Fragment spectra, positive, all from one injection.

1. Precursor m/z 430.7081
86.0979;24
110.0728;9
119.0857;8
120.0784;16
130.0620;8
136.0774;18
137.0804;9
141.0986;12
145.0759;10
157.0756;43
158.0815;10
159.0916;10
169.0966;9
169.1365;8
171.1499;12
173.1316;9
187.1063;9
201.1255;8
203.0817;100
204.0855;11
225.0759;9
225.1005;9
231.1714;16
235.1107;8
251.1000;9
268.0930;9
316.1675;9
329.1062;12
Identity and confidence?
By mass alone: 173.1316 C13H17+, 171.1499 C9H19N2O+, 159.0916 C10H11N2+, 157.0756 C10H9N2+, 145.0759 C9H9N2+, 119.0857 C9H11+. Retention 120 s.

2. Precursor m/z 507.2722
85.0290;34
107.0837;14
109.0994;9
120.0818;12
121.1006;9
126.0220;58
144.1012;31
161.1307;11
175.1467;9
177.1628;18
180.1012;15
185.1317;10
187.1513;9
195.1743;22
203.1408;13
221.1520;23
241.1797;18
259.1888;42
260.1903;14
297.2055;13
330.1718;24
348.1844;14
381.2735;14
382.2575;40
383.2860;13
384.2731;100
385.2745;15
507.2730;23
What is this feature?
Likely formula C23H42N2O8S ([M+H]+, ion C23H43N2O8S+). A better scan would help confirm this. Retention 131 s.
Peaks: 85.0290: C4H5O2+; 121.1006: C9H13+; 126.0220: C2H8NO3S+; 144.1012: C7H14NO2+; 180.1012: C10H14NO2+; 185.1317: C14H17+; 187.1513: C11H23S+; 195.1743: C13H23O+; 241.1797: C14H25O3+; 297.2055: C17H29O4+; 330.1718: C16H28NO4S+; 348.1844: C16H30NO5S+; 381.2735: C21H37N2O4+; 382.2575: C21H36NO5+; 384.2731: C21H38NO5+; 507.2730: C23H43N2O8S+ precursor

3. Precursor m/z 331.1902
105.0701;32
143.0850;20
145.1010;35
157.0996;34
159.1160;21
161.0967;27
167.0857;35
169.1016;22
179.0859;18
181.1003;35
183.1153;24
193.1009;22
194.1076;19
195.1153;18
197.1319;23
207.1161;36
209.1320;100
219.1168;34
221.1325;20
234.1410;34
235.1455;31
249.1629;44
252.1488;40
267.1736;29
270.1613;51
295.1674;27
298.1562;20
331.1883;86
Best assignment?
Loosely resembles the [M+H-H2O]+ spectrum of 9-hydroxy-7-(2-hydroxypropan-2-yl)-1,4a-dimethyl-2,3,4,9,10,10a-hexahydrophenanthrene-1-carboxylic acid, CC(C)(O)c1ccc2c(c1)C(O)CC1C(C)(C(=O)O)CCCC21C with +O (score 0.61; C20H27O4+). By mass alone: 169.1016 C13H13+, 145.1010 C11H13+, 143.0850 C11H11+, 105.0701 C8H9+. Retention 119 s.

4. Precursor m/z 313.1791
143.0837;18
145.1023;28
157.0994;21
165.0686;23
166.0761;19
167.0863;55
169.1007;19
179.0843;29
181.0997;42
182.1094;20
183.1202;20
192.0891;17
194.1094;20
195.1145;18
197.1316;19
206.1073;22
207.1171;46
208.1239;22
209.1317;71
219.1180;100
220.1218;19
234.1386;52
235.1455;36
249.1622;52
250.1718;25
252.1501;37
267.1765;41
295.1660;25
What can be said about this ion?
The ion is C20H25O3+. A better scan would help confirm this. Retention 119 s.

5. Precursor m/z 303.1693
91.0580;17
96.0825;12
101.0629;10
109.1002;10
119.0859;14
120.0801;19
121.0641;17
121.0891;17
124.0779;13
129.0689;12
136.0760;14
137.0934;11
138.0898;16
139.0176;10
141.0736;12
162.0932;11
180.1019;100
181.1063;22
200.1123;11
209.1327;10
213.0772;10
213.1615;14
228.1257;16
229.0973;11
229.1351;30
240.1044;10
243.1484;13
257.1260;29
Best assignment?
Likely formula C17H22N2O3 ([M+H]+, ion C17H23N2O3+). Retention 123 s.
Peaks: 109.1002: C8H13+; 119.0859: C9H11+; 120.0801: C8H10N+; 121.0641: C8H9O+; 121.0891: C8H11N+•; 129.0689: C10H9+; 136.0760: C8H10NO+; 180.1019: C10H14NO2+; 209.1327: C16H17+; 228.1257: C14H16N2O+•; 229.0973: C13H13N2O2+; 243.1484: C15H19N2O+

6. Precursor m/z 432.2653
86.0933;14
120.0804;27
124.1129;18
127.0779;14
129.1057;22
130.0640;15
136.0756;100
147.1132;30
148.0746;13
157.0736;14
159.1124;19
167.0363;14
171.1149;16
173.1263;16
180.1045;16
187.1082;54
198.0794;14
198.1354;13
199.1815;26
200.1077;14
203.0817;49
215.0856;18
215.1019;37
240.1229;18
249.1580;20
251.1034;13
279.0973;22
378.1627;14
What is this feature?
By mass alone: 124.1129 C8H14N+, 120.0804 C8H10N+. Commonly read as 120.0804 (phenylalanine immonium), though other structures fit. Retention 122 s.

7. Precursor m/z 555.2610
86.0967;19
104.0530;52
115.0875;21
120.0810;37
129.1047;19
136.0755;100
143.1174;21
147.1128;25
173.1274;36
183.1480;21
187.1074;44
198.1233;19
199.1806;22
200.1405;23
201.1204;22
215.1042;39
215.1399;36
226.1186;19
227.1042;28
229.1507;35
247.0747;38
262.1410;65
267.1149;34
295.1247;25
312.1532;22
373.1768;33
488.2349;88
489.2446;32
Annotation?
By mass alone: 147.1128 C6H15N2O2+, 120.0810 C8H10N+, 86.0967 C5H12N+. Commonly read as 120.0810 (phenylalanine immonium), 86.0967 (leucine or isoleucine immonium), though other structures fit. Retention 116 s.

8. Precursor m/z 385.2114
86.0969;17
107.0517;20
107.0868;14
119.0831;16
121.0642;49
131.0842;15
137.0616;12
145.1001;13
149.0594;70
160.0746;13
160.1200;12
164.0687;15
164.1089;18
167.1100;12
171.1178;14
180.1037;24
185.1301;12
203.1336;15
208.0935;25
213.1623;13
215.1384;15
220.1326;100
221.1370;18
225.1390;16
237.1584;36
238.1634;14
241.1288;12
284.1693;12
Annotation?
Best ion formula, uncertain: C22H29N2O4+. Retention 131 s.

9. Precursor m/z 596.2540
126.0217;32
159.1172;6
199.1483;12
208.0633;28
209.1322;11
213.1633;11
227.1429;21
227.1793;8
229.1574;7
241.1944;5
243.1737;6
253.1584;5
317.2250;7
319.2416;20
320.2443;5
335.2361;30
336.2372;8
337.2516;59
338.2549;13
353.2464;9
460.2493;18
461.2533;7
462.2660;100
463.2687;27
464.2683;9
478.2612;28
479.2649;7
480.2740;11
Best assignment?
Tentatively 3-Sulfocholyltaurine, CC(CCC(=O)NCCS(=O)(=O)O)C1CCC2C3C(O)CC4CC(OS(=O)(=O)O)CCC4(C)C3CC(O)C12C or a related isomer (C26H45NO10S2, [M+H]+). Likely class: Steroids and steroid derivatives. Retention 123 s.
Peaks: 126.0217: C2H8NO3S+; 159.1172: C12H15+; 199.1483: C15H19+; 208.0633: C7H14NO4S+; 209.1322: C16H17+; 213.1633: C16H21+; 227.1429: C16H19O+; 227.1793: C17H23+; 241.1944: C18H25+; 243.1737: C17H23O+; 253.1584: C18H21O+; 317.2250: C24H29+; 319.2416: C24H31+; 335.2361: C24H31O+; 337.2516: C24H33O+; 353.2464: C24H33O2+; 460.2493: C23H40O7S+•
Possible structures for C26H45NO10S2 [M+H]+ (probability): 3-Sulfocholyltaurine, CC(CCC(=O)NCCS(=O)(=O)O)C1CCC2C3C(O)CC4CC(OS(=O)(=O)O)CCC4(C)C3CC(O)C12C: 40%; CC(CCC(=O)NCCS(=O)(=O)O)C1CCC2C3C(OS(=O)(=O)O)CC4CC(O)CCC4(C)C3CC(O)C12C: 13%; CC(CCC(=O)NCCS(=O)(=O)O)C1CCC2C3C(OS(=O)(=O)O)C(O)C4CC(O)CCC4(C)C3CCC12C: 6%; none of these: 41%

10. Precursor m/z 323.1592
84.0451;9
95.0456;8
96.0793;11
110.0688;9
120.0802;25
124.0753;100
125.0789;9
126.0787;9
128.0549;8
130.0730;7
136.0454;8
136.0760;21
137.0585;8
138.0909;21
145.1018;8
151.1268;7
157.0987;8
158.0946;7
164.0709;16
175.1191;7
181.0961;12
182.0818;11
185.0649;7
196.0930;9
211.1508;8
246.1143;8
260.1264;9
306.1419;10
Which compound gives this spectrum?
Best ion formula, uncertain: C16H23N2O5+. Retention 114 s.
Peaks: 84.0451: C4H6NO+; 120.0802: C8H10N+; 124.0753: C7H10NO+; 136.0760: C8H10NO+; 138.0909: C8H12NO+; 145.1018: C11H13+; 164.0709: C9H10NO2+; 182.0818: C9H12NO3+

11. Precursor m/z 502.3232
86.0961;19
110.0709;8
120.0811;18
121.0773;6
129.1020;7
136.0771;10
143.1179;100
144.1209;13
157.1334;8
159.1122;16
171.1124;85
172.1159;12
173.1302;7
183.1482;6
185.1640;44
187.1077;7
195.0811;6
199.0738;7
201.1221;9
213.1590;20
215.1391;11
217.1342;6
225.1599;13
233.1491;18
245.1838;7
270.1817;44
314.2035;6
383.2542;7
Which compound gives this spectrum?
Likely formula C23H43N5O7 ([M+H]+, ion C23H44N5O7+). Retention 116 s.
Peaks: 86.0961: C5H12N+; 110.0709: C5H8N3+; 120.0811: C8H10N+; 129.1020: C6H13N2O+; 143.1179: C7H15N2O+; 157.1334: C8H17N2O+; 159.1122: C7H15N2O2+; 171.1124: C8H15N2O2+; 185.1640: C10H21N2O+; 187.1077: C8H15N2O3+; 195.0811: C14H11O+; 213.1590: C11H21N2O2+; 215.1391: C10H19N2O3+; 217.1342: C13H17N2O+; 225.1599: C12H21N2O2+; 233.1491: C10H21N2O4+; 270.1817: C13H24N3O3+; 314.2035: C10H28N5O6+; 383.2542: C20H35N2O5+

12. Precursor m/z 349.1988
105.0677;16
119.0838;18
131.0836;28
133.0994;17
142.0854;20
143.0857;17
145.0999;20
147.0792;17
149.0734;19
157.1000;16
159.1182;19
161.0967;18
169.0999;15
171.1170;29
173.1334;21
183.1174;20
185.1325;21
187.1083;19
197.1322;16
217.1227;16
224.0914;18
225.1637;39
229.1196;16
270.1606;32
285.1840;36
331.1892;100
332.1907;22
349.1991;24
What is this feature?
Best ion formula, uncertain: C20H29O5+. Retention 128 s.

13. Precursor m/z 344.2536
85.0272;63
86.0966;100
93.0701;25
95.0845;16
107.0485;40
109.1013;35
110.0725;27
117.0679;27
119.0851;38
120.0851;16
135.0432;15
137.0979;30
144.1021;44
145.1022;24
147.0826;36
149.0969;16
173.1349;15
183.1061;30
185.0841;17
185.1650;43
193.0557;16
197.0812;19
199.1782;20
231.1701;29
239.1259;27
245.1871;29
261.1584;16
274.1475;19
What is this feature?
The ion is C17H34N3O4+. A better scan would help confirm this. Retention 120 s.
Peaks: 86.0966: C5H12N+; 93.0701: C7H9+; 95.0845: C7H11+; 107.0485: C7H7O+; 109.1013: C8H13+; 119.0851: C9H11+; 135.0432: C8H7O2+; 144.1021: C7H14NO2+; 145.1022: C11H13+; 149.0969: C10H13O+; 185.0841: C12H11NO+•; 185.1650: C10H21N2O+; 231.1701: C11H23N2O3+; 245.1871: C12H25N2O3+
Possible structures for C17H33N3O4 [M+H]+ (probability): Leu-Val-Ile, CCC(C)C(NC(=O)C(NC(=O)C(N)CC(C)C)C(C)C)C(=O)O: 12%; Leu-Val-Leu, CC(C)CC(N)C(=O)NC(C(=O)NC(CC(C)C)C(=O)O)C(C)C: 7%; Ile-Ile-Val, CCC(C)C(N)C(=O)NC(C(=O)NC(C(=O)O)C(C)C)C(C)CC: 6%; Ile-Val-Leu, CCC(C)C(N)C(=O)NC(C(=O)NC(CC(C)C)C(=O)O)C(C)C: 6%; Leu-Ile-Val, CCC(C)C(NC(=O)C(N)CC(C)C)C(=O)NC(C(=O)O)C(C)C: 3%; none of these: 66%

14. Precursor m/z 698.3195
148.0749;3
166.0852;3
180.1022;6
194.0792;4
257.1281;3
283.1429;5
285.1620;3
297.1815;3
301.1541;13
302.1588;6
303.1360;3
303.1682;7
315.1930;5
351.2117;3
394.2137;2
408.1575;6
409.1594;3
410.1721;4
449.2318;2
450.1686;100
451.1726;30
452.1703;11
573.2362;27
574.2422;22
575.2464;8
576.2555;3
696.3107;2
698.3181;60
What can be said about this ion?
Likely formula C35H47N5O8S ([M+H]+, ion C35H48N5O8S+). Retention 130 s.
Peaks: 180.1022: C10H14NO2+; 315.1930: C15H27N2O5+; 450.1686: C21H28N3O6S+; 573.2362: C28H37N4O7S+; 574.2422: C33H36NO8+
Possible structures for C35H47N5O8S [M+H]+ (probability): C=CC1=C(C)C(Cc2[nH]c(Cc3[nH]c(CC4NC(=O)C(CC)=C4C)c(C)c3CCC(=O)O)c(CCC(=O)NCCS(=O)(=O)O)c2C)NC1=O (in silico): 15%; none of these: 85%

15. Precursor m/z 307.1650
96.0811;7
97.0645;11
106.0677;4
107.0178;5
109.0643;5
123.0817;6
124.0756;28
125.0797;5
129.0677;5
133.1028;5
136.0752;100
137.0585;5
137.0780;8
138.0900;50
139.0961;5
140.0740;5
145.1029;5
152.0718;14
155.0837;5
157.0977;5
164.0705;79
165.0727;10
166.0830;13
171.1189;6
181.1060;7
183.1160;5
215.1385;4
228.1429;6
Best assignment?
Best ion formula, uncertain: C16H23N2O4+. A better scan would help confirm this. Retention 122 s.
Peaks: 96.0811: C6H10N+; 97.0645: C6H9O+; 109.0643: C7H9O+; 124.0756: C7H10NO+; 136.0752: C8H10NO+; 157.0977: C7H13N2O2+; 164.0705: C9H10NO2+; 183.1160: C14H15+; 215.1385: C10H19N2O3+

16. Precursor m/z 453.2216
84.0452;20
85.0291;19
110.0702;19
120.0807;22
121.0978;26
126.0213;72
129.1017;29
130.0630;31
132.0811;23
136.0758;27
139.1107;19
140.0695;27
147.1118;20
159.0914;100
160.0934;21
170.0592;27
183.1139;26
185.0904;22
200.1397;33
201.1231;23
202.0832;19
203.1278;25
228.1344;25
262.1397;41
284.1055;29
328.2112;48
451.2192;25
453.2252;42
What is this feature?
By mass alone: 159.0914 C10H11N2+, 136.0758 C8H10NO+, 132.0811 C9H10N+, 120.0807 C8H10N+, 85.0291 C4H5O2+, 84.0452 C4H6NO+. Commonly read as 159.0914 (tryptophan immonium), 136.0758 (tyrosine immonium), 120.0807 (phenylalanine immonium), though other structures fit. Retention 113 s.

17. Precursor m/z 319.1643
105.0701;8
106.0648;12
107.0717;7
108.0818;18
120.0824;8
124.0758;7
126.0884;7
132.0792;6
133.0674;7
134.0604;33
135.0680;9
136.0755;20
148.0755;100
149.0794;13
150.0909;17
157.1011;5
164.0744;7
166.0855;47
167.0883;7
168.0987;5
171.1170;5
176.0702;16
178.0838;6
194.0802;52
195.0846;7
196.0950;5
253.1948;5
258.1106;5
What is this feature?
Likely formula C17H22N2O4 ([M+H]+, ion C17H23N2O4+). Retention 131 s.
Peaks: 105.0701: C8H9+; 106.0648: C7H8N+; 108.0818: C7H10N+; 124.0758: C7H10NO+; 134.0604: C8H8NO+; 136.0755: C8H10NO+; 148.0755: C9H10NO+; 150.0909: C9H12NO+; 157.1011: C12H13+; 166.0855: C9H12NO2+; 171.1170: C13H15+; 176.0702: C10H10NO2+; 194.0802: C10H12NO3+

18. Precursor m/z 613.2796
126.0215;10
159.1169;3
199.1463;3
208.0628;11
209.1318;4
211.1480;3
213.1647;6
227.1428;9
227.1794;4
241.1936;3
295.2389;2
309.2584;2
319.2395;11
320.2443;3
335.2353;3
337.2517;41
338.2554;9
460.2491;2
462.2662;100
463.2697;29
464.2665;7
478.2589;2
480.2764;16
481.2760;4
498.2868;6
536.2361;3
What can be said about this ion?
Tentatively 3-Sulfocholyltaurine, CC(CCC(=O)NCCS(=O)(=O)O)C1CCC2C3C(O)CC4CC(OS(=O)(=O)O)CCC4(C)C3CC(O)C12C or a related isomer (C26H45NO10S2, [M+NH4]+). Likely class: Steroids and steroid derivatives. Retention 124 s.
Peaks: 126.0215: C2H8NO3S+; 213.1647: C16H21+; 227.1428: C16H19O+; 319.2395: C19H31N2O2+
Possible structures for C26H45NO10S2 [M+NH4]+ (probability): 3-Sulfocholyltaurine, CC(CCC(=O)NCCS(=O)(=O)O)C1CCC2C3C(O)CC4CC(OS(=O)(=O)O)CCC4(C)C3CC(O)C12C: 28%; CC(CCC(=O)NCCS(=O)(=O)O)C1CCC2C3C(OS(=O)(=O)O)CC4CC(O)CCC4(C)C3CC(O)C12C: 14%; CC(CCC(=O)NCCS(=O)(=O)O)C1CCC2C3C(O)CC4CC(O)CCC4(C)C3CC(OS(=O)(=O)O)C12C (in silico): 3%; none of these: 55%

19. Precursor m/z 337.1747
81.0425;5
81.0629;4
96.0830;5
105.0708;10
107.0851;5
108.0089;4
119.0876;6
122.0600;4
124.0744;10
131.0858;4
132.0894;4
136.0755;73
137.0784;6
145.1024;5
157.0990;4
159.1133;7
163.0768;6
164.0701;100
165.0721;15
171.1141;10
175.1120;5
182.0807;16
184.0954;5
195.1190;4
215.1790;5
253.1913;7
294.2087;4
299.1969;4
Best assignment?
Best ion formula, uncertain: C17H25N2O5+. Retention 124 s.
Peaks: 105.0708: C8H9+; 107.0851: C8H11+; 122.0600: C7H8NO+; 136.0755: C8H10NO+; 159.1133: C7H15N2O2+; 164.0701: C9H10NO2+; 175.1120: C12H15O+; 182.0807: C9H12NO3+; 215.1790: C16H23+; 253.1913: C14H25N2O2+

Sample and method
Organism: Mus musculus
Acquired on: impact
Material: feces
Genotype: ApoE knockout
Data set: ApoE-Knockout Mice Hypoxia Antibiotics
